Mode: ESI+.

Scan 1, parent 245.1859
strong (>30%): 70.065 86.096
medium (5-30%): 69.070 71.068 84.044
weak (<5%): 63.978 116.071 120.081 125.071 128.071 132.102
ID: Tentatively H-Leu-Ile-OH, CCC(C)C(NC(=O)C(N)CC(C)C)C(=O)O or a related isomer (C12H24N2O3, [M+H]+). Likely class: Carboxylic acids and derivatives. (p = 0.57). RT 10.0 min. Collision energy 50.
Peak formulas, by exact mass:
86.096 = C5H12N+
84.044 = C4H6NO+
70.065 = C4H8N+
69.070 = C5H9+

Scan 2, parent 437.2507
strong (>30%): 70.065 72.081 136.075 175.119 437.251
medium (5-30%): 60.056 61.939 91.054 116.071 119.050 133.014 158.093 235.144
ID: Tentatively Tyr-Val-Arg, CC(C)C(NC(=O)C(N)Cc1ccc(O)cc1)C(=O)NC(CCCN=C(N)N)C(=O)O or a related isomer (C20H32N6O5, [M+H]+). (p = 0.51). RT 10.0 min. Collision energy 50.
Candidates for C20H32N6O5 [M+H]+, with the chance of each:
Tyr-Val-Arg, CC(C)C(NC(=O)C(N)Cc1ccc(O)cc1)C(=O)NC(CCCN=C(N)N)C(=O)O 0.24
other 0.76
Peak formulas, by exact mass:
437.251 = C20H33N6O5+ precursor
235.144 = C13H19N2O2+
175.119 = C6H15N4O2+
158.093 = C6H12N3O2+
136.075 = C8H10NO+
116.071 = C5H10NO2+
91.054 = C7H7+
72.081 = C4H10N+
70.065 = C4H8N+

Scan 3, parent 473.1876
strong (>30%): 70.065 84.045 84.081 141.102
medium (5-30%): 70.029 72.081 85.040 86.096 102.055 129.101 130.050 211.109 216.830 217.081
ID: By mass alone: 141.102 C7H13N2O+, 130.050 C5H8NO3+, 102.055 C4H8NO2+, 86.096 C5H12N+, 85.040 C3H5N2O+, 84.081 C5H10N+, 84.045 C4H6NO+, 72.081 C4H10N+, 70.065 C4H8N+, 70.029 C3H4NO+. Often a marker: 84.081 (lysine or pipecolate immonium), 84.045 (glutamate or glutamine fragment), 70.065 (proline immonium); isomers are possible. The spectrum may be mixed. RT 10.0 min. Collision energy 50.

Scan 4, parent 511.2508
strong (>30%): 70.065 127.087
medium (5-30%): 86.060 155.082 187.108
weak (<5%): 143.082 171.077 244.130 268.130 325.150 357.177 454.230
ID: Tentatively CC(NC(=O)C1CCCN1C(=O)CNC(=O)C1CC(O)CN1C(=O)C1CCCN1C(=O)CN)C(=O)O or a related isomer (C22H34N6O8, [M+H]+). Likely class: Polypeptides. (p = 0.54). RT 10.0 min. Collision energy 50.
Candidates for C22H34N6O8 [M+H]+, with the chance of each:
CC(NC(=O)C1CCCN1C(=O)CNC(=O)C1CC(O)CN1C(=O)C1CCCN1C(=O)CN)C(=O)O 0.54
other 0.46
Peak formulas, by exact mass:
357.177 = C15H25N4O6+
187.108 = C8H15N2O3+
155.082 = C7H11N2O2+
127.087 = C6H11N2O+
86.060 = C4H8NO+
70.065 = C4H8N+

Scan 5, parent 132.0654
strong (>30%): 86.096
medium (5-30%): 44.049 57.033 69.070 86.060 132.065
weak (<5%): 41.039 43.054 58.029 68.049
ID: Ion formula C5H10NO3+; adduct and structure open. Some main peaks are unassigned, so the spectrum may be mixed. The spectrum may be mixed. RT 10.0 min. Collision energy 50.

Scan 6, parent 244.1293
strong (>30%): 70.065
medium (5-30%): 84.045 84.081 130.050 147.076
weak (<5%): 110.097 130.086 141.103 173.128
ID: [M+H]+ of C10H17N3O4; probably Pro-Gln, NC(=O)CCC(NC(=O)C1CCCN1)C(=O)O or a near isomer. Likely class: Carboxylic acids and derivatives. (p = 0.80). RT 10.0 min. Collision energy 50.
Candidates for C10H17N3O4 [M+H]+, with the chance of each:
Pro-Gln, NC(=O)CCC(NC(=O)C1CCCN1)C(=O)O 0.80
other 0.20
Peak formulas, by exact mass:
173.128 = C8H17N2O2+
147.076 = C5H11N2O3+
130.086 = C6H12NO2+
130.050 = C5H8NO3+
84.081 = C5H10N+
84.045 = C4H6NO+
70.065 = C4H8N+

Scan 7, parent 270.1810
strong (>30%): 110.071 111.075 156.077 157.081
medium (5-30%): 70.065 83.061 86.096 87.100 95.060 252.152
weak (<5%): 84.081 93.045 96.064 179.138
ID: Ion formula C13H24N3O3+; adduct and structure open. Likely class: Carboxylic acids and derivatives. This scan alone may not settle the call. (p = 0.92) The spectrum may be mixed. RT 10.0 min. Collision energy 50.
Peak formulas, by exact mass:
156.077 = C6H10N3O2+
110.071 = C5H8N3+
95.060 = C5H7N2+
86.096 = C5H12N+
83.061 = C4H7N2+
70.065 = C4H8N+

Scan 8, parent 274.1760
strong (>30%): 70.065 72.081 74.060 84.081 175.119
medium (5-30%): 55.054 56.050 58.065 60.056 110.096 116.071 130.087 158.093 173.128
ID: Tentative composition C12H24N3O4+. (p = 0.81). RT 10.0 min. Collision energy 50.
Peak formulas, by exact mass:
173.128 = C8H17N2O2+
158.093 = C6H12N3O2+
130.087 = C6H12NO2+
116.071 = C5H10NO2+
110.096 = C7H12N+
84.081 = C5H10N+
74.060 = C3H8NO+
72.081 = C4H10N+
70.065 = C4H8N+
58.065 = C3H8N+
56.050 = C3H6N+
55.054 = C4H7+

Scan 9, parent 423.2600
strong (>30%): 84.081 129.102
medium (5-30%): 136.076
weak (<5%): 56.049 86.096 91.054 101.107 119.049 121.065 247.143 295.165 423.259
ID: Likely formula C21H34N4O5 ([M+H]+, ion C21H35N4O5+). Likely class: Polypeptides. (p = 1.00). RT 10.0 min. Collision energy 50.
Candidates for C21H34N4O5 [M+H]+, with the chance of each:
Lys-Tyr-Leu, CC(C)CC(NC(=O)C(Cc1ccc(O)cc1)NC(=O)C(N)CCCCN)C(=O)O 0.30
Lys-Tyr-Ile, CCC(C)C(NC(=O)C(Cc1ccc(O)cc1)NC(=O)C(N)CCCCN)C(=O)O 0.14
other 0.56
Peak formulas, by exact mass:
423.259 = C21H35N4O5+ precursor
136.076 = C8H10NO+
129.102 = C6H13N2O+
84.081 = C5H10N+

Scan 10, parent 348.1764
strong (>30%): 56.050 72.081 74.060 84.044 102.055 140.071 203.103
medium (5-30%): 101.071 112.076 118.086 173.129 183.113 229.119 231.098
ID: Tentatively Thr-Val-Glu, CC(C)C(NC(=O)C(N)C(C)O)C(=O)NC(CCC(=O)O)C(=O)O or a related isomer (C14H25N3O7, [M+H]+). (p = 0.52). RT 10.0 min. Collision energy 50.
Candidates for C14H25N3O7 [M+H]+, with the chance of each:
Thr-Val-Glu, CC(C)C(NC(=O)C(N)C(C)O)C(=O)NC(CCC(=O)O)C(=O)O 0.43
other 0.57
Peak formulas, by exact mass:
231.098 = C9H15N2O5+
229.119 = C10H17N2O4+
203.103 = C8H15N2O4+
183.113 = C9H15N2O2+
173.129 = C8H17N2O2+
140.071 = C7H10NO2+
118.086 = C5H12NO2+
112.076 = C6H10NO+
102.055 = C4H8NO2+
101.071 = C4H9N2O+
84.044 = C4H6NO+
74.060 = C3H8NO+
72.081 = C4H10N+
56.050 = C3H6N+

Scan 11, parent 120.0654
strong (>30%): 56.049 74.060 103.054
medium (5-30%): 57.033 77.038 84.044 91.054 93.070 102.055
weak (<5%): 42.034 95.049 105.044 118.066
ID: Ion formula C4H10NO3+; adduct and structure open. (p = 1.00). RT 10.0 min. Collision energy 50.
Peak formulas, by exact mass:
102.055 = C4H8NO2+
84.044 = C4H6NO+
74.060 = C3H8NO+
57.033 = C3H5O+
56.049 = C3H6N+

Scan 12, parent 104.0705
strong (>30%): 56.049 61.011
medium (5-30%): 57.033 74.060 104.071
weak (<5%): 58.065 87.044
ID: Likely formula C4H9NO2 ([M+H]+, ion C4H10NO2+). (p = 0.86). RT 10.0 min. Collision energy 50.
Candidates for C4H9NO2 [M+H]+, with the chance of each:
(3-aminooxetan-3-yl)methanol, NC1(CO)COC1 0.11
other 0.89
Peak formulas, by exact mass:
104.071 = C4H10NO2+ precursor
74.060 = C3H8NO+
57.033 = C3H5O+
56.049 = C3H6N+

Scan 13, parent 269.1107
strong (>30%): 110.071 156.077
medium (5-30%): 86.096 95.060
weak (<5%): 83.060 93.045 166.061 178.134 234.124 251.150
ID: Ion formula C10H18N2NaO5+; adduct and structure open. Another ion of the same compound would help confirm this. The spectrum may be mixed. RT 10.0 min. Collision energy 50.

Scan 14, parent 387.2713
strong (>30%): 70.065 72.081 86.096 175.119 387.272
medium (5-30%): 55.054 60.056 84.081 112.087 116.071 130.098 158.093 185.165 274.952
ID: Tentatively VIR, CCC(C)C(NC(=O)C(N)C(C)C)C(=O)NC(CCCN=C(N)N)C(=O)O or a related isomer (C17H34N6O4, [M+H]+). Likely class: Polypeptides. (p = 0.52). RT 10.0 min. Collision energy 50.
Candidates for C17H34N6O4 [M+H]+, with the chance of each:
VIR, CCC(C)C(NC(=O)C(N)C(C)C)C(=O)NC(CCCN=C(N)N)C(=O)O 0.18
valylleucylarginine, CC(C)CC(NC(=O)C(N)C(C)C)C(=O)NC(CCCN=C(N)N)C(=O)O 0.10
other 0.72
Peak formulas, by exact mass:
387.272 = C17H35N6O4+ precursor
185.165 = C10H21N2O+
175.119 = C6H15N4O2+
158.093 = C6H12N3O2+
130.098 = C5H12N3O+
116.071 = C5H10NO2+
112.087 = C5H10N3+
86.096 = C5H12N+
84.081 = C5H10N+
72.081 = C4H10N+
70.065 = C4H8N+
55.054 = C4H7+

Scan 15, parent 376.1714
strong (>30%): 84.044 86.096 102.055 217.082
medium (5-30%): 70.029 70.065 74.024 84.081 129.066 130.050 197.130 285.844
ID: Tentatively Leu-Glu-Asp, CC(C)CC(N)C(=O)NC(CCC(=O)O)C(=O)NC(CC(=O)O)C(=O)O or a related isomer (C15H25N3O8, [M+H]+). Likely class: Polypeptides. (p = 0.51). RT 10.0 min. Collision energy 50.
Peak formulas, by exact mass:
217.082 = C8H13N2O5+
130.050 = C5H8NO3+
129.066 = C5H9N2O2+
102.055 = C4H8NO2+
86.096 = C5H12N+
84.081 = C5H10N+
84.044 = C4H6NO+
74.024 = C2H4NO2+
70.065 = C4H8N+
70.029 = C3H4NO+

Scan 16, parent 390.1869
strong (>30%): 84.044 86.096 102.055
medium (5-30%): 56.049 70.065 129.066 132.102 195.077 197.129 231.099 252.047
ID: Tentatively Glu-Glu-Leu, CC(C)CC(NC(=O)C(CCC(=O)O)NC(=O)C(N)CCC(=O)O)C(=O)O or a related isomer (C16H27N3O8, [M+H]+). Likely class: Polypeptides. (p = 0.52). RT 10.0 min. Collision energy 50.
Candidates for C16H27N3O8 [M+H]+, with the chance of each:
Glu-Glu-Leu, CC(C)CC(NC(=O)C(CCC(=O)O)NC(=O)C(N)CCC(=O)O)C(=O)O 0.30
Glu-Glu-Ile, CCC(C)C(NC(=O)C(CCC(=O)O)NC(=O)C(N)CCC(=O)O)C(=O)O 0.05
other 0.65
Peak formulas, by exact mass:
197.129 = C10H17N2O2+
195.077 = C9H11N2O3+
132.102 = C6H14NO2+
129.066 = C5H9N2O2+
102.055 = C4H8NO2+
86.096 = C5H12N+
84.044 = C4H6NO+
70.065 = C4H8N+
56.049 = C3H6N+

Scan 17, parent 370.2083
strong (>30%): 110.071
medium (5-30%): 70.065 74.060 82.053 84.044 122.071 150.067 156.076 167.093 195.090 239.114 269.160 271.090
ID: Tentatively CCC(C)C(NC(=O)C(Cc1cnc[nH]1)NC(=O)C(N)C(C)O)C(=O)O or a related isomer (C16H27N5O5, [M+H]+). Likely class: Polypeptides. (p = 0.51). RT 10.0 min. Collision energy 50.
Peak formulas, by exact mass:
269.160 = C12H21N4O3+
239.114 = C10H15N4O3+
167.093 = C7H11N4O+
156.076 = C6H10N3O2+
150.067 = C7H8N3O+
122.071 = C6H8N3+
110.071 = C5H8N3+
84.044 = C4H6NO+
74.060 = C3H8NO+
70.065 = C4H8N+

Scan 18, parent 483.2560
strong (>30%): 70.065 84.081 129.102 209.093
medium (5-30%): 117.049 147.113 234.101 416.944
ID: Likely formula C21H34N6O7 ([M+H]+, ion C21H35N6O7+). Likely class: Polypeptides. This scan alone may not settle the call. (p = 0.90). RT 10.0 min. Collision energy 50.
Candidates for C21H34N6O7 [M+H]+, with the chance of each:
CC(NC(=O)CNC(=O)C1CCCN1C(=O)C1CCC(=O)N1)C(=O)NC(CCCCN)C(=O)O (in silico) 0.17
other 0.83
Peak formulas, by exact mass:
234.101 = C12H14N2O3+•
147.113 = C6H15N2O2+
129.102 = C6H13N2O+
84.081 = C5H10N+
70.065 = C4H8N+

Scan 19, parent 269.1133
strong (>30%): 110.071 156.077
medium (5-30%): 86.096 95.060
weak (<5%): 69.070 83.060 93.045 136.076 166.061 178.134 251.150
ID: By mass alone: 110.071 C5H8N3+, 95.060 C5H7N2+, 86.096 C5H12N+. Often a marker: 110.071 (histidine immonium), 86.096 (leucine or isoleucine immonium); isomers are possible. The spectrum may be mixed. RT 10.1 min. Collision energy 50.

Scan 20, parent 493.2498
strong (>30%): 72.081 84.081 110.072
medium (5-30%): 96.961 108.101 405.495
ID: Likely formula C10H18N2O5 ([2M+H]+, ion C20H37N4O10+). Another ion of the same compound would help confirm this. (p = 0.79). RT 10.1 min. Collision energy 50.
Peak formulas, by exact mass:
110.072 = C5H8N3+
84.081 = C5H10N+
72.081 = C4H10N+

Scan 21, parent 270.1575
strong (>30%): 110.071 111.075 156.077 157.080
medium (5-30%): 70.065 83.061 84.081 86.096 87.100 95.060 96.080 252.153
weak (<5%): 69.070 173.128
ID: By mass alone: 156.077 C6H10N3O2+, 110.071 C5H8N3+, 96.080 C6H10N+, 95.060 C5H7N2+, 86.096 C5H12N+, 84.081 C5H10N+, 83.061 C4H7N2+, 70.065 C4H8N+. Often a marker: 110.071 (histidine immonium), 86.096 (leucine or isoleucine immonium), 70.065 (proline immonium); isomers are possible. The spectrum may be mixed. RT 10.1 min. Collision energy 50.

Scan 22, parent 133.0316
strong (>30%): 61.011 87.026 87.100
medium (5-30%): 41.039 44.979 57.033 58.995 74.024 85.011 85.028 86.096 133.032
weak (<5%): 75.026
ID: Likely formula C5H8O2S ([M+H]+, ion C5H9O2S+). (p = 0.72) The spectrum may be mixed. RT 10.1 min. Collision energy 50.
Candidates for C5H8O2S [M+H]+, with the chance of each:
3-methylsulfanyloxolan-2-one, CSC1CCOC1=O 0.19
other 0.81
Peak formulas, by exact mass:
133.032 = C5H9O2S+ precursor
87.026 = C4H7S+
85.028 = C4H5O2+
85.011 = C4H5S+
61.011 = C2H5S+
58.995 = C2H3S+
57.033 = C3H5O+
44.979 = CHS+
41.039 = C3H5+

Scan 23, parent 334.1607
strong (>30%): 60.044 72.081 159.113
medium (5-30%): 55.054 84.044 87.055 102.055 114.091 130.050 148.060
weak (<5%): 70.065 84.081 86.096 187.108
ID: Tentatively Ser-Val-Glu, CC(C)C(NC(=O)C(N)CO)C(=O)NC(CCC(=O)O)C(=O)O or a related isomer (C13H23N3O7, [M+H]+). Likely class: Polypeptides. (p = 0.58). RT 10.1 min. Collision energy 50.
Candidates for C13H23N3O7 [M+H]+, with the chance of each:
Ser-Val-Glu, CC(C)C(NC(=O)C(N)CO)C(=O)NC(CCC(=O)O)C(=O)O 0.58
other 0.42
Peak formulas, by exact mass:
159.113 = C7H15N2O2+
148.060 = C5H10NO4+
130.050 = C5H8NO3+
114.091 = C6H12NO+
102.055 = C4H8NO2+
87.055 = C3H7N2O+
84.044 = C4H6NO+
72.081 = C4H10N+
60.044 = C2H6NO+
55.054 = C4H7+

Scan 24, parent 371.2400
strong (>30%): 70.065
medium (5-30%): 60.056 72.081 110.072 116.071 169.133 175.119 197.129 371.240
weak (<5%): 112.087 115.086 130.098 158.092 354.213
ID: Tentatively prolylvalylarginine, CC(C)C(NC(=O)C1CCCN1)C(=O)NC(CCCN=C(N)N)C(=O)O or a related isomer (C16H30N6O4, [M+H]+). Likely class: Polypeptides. (p = 0.66). RT 10.1 min. Collision energy 50.
Candidates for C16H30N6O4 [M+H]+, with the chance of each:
prolylvalylarginine, CC(C)C(NC(=O)C1CCCN1)C(=O)NC(CCCN=C(N)N)C(=O)O 0.66
other 0.34
Peak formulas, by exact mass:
371.240 = C16H31N6O4+ precursor
197.129 = C10H17N2O2+
175.119 = C6H15N4O2+
169.133 = C9H17N2O+
158.092 = C6H12N3O2+
116.071 = C5H10NO2+
110.072 = C5H8N3+
72.081 = C4H10N+
70.065 = C4H8N+

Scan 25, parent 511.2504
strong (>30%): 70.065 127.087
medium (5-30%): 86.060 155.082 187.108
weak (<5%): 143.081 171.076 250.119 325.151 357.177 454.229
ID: Tentatively CC(NC(=O)C1CCCN1C(=O)CNC(=O)C1CC(O)CN1C(=O)C1CCCN1C(=O)CN)C(=O)O or a related isomer (C22H34N6O8, [M+H]+). Likely class: Polypeptides. (p = 0.54). RT 10.1 min. Collision energy 50.
Candidates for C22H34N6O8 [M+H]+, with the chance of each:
CC(NC(=O)C1CCCN1C(=O)CNC(=O)C1CC(O)CN1C(=O)C1CCCN1C(=O)CN)C(=O)O 0.54
other 0.46
Peak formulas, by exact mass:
454.229 = C20H32N5O7+
357.177 = C15H25N4O6+
187.108 = C8H15N2O3+
155.082 = C7H11N2O2+
127.087 = C6H11N2O+
86.060 = C4H8NO+
70.065 = C4H8N+

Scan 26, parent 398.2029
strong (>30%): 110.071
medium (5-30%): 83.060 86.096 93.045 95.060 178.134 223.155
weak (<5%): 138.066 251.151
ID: Tentatively CCC(C)C(NC(=O)C(N)Cc1cnc[nH]1)C(=O)NC(CCC(=O)O)C(=O)O or a related isomer (C17H27N5O6, [M+H]+). Likely class: Polypeptides. (p = 0.52). RT 10.1 min. Collision energy 50.
Candidates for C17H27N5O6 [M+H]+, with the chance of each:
CCC(C)C(NC(=O)C(N)Cc1cnc[nH]1)C(=O)NC(CCC(=O)O)C(=O)O 0.40
CC(C)CC(NC(=O)C(N)Cc1cnc[nH]1)C(=O)NC(CCC(=O)O)C(=O)O 0.08
other 0.52
Peak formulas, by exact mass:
223.155 = C11H19N4O+
178.134 = C10H16N3+
110.071 = C5H8N3+
95.060 = C5H7N2+
93.045 = C5H5N2+
86.096 = C5H12N+
83.060 = C4H7N2+

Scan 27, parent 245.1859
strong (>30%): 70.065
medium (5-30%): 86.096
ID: Likely formula C12H24N2O3 ([M+H]+, ion C12H25N2O3+). Likely class: Carboxylic acids and derivatives. (p = 0.88) The spectrum may be mixed. RT 10.1 min. Collision energy 50.
Candidates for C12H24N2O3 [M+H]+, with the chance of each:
Leucylleucine, CC(C)CC(N)C(=O)NC(CC(C)C)C(=O)O 0.21
Ornithine-C7:0, CCCCCCC(=O)NC(CCCN)C(=O)O 0.04
H-Leu-Ile-OH, CCC(C)C(NC(=O)C(N)CC(C)C)C(=O)O 0.04
other 0.71
Peak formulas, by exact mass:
86.096 = C5H12N+
70.065 = C4H8N+

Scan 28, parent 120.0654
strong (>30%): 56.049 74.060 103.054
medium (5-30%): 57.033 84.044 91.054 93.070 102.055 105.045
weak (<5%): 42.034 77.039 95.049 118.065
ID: Ion formula C4H10NO3+; adduct and structure open. Likely class: Carboxylic acids and derivatives. (p = 1.00). RT 10.1 min. Collision energy 50.
Peak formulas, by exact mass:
102.055 = C4H8NO2+
84.044 = C4H6NO+
74.060 = C3H8NO+
57.033 = C3H5O+
56.049 = C3H6N+

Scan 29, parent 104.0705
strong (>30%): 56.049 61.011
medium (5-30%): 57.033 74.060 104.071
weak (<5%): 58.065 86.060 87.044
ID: Likely formula C4H9NO2 ([M+H]+, ion C4H10NO2+). (p = 0.86). RT 10.1 min. Collision energy 50.
Candidates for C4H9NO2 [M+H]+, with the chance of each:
(3-aminooxetan-3-yl)methanol, NC1(CO)COC1 0.11
other 0.89
Peak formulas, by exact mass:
104.071 = C4H10NO2+ precursor
74.060 = C3H8NO+
58.065 = C3H8N+
57.033 = C3H5O+
56.049 = C3H6N+

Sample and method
Organism: Escherichia coli
MS platform: Thermo Orbitrap Exploris 240
Dose: 4x MIC
Material: culture supernatant
Time: 2 h
Strain: clinical isolate
Dataset: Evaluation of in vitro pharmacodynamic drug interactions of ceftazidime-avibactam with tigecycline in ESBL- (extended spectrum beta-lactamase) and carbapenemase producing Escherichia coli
